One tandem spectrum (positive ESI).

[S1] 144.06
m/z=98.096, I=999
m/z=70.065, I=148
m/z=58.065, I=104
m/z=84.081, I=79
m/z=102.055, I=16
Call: By mass alone: 84.081 C5H10N+, 70.065 C4H8N+, 58.065 C3H8N+. Formula: undetermined. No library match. RT = 9.4 min

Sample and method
Source: Homo sapiens
Mass spectrometer: Q Exactive
Study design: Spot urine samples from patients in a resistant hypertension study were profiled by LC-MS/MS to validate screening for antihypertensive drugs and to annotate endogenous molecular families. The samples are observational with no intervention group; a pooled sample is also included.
Sample metadata: extract: chloroform/methanol/water (1:3:1); material: urine; smoking: ExSmoker; clinical group: resistant hypertension patients; method: pHILIC, Q Exactive, positive mode MS/MS
Title: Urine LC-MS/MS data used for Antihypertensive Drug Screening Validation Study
